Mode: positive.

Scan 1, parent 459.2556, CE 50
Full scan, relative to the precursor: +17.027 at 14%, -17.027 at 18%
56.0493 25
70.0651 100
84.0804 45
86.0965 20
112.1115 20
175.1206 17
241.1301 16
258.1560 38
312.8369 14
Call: Tentative composition C19H35N6O7+. The call may need more than this one scan. (p = 0.72). Elutes at 8.8 min.
Peak assignments: m/z 56.0493 C3H6N+ | m/z 70.0651 C4H8N+ | m/z 84.0804 C5H10N+ | m/z 86.0965 C5H12N+ | m/z 112.1115 C7H14N+ | m/z 241.1301 C10H17N4O3+ | m/z 258.1560 C10H20N5O3+

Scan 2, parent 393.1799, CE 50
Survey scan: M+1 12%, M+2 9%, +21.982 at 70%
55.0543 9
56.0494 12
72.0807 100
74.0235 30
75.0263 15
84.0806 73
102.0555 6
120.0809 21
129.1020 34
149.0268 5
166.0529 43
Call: Tentative composition C15H29N4O6S+. (p = 0.85). Elutes at 8.8 min.
Peak assignments: m/z 55.0543 C4H7+ | m/z 56.0494 C3H6N+ | m/z 72.0807 C4H10N+ | m/z 74.0235 C2H4NO2+ | m/z 75.0263 C3H7S+ | m/z 84.0806 C5H10N+ | m/z 102.0555 C4H8NO2+ | m/z 120.0809 C8H10N+ | m/z 129.1020 C6H13N2O+ | m/z 149.0268 C5H9O3S+ | m/z 166.0529 C5H12NO3S+

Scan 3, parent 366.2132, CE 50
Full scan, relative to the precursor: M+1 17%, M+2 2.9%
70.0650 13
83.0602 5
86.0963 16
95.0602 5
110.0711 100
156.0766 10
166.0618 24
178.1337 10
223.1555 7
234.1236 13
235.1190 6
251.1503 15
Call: [M+H]+ of C17H27N5O4; a weak lead is CC(C)CC(N)C(=O)NC(Cc1cnc[nH]1)C(=O)N1CCCC1C(=O)O or something close to it. (p = 0.52). Elutes at 8.8 min.
Peak assignments: m/z 70.0650 C4H8N+ | m/z 83.0602 C4H7N2+ | m/z 86.0963 C5H12N+ | m/z 95.0602 C5H7N2+ | m/z 110.0711 C5H8N3+ | m/z 156.0766 C6H10N3O2+ | m/z 166.0618 C7H8N3O2+ | m/z 178.1337 C10H16N3+ | m/z 223.1555 C11H19N4O+ | m/z 234.1236 C12H16N3O2+ | m/z 235.1190 C11H15N4O2+ | m/z 251.1503 C12H19N4O2+
Structure candidates for C17H27N5O4 [M+H]+, most likely first: CC(C)CC(N)C(=O)NC(Cc1cnc[nH]1)C(=O)N1CCCC1C(=O)O (0.39) | CCC(C)C(N)C(=O)NC(Cc1cnc[nH]1)C(=O)N1CCCC1C(=O)O (0.17) | none of these (0.44)

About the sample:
Organism: Escherichia coli
MS platform: Thermo Orbitrap Exploris 240
Strain: clinical isolate
Treatment: untreated growth control
Material: culture supernatant
Time: 0 h
Study: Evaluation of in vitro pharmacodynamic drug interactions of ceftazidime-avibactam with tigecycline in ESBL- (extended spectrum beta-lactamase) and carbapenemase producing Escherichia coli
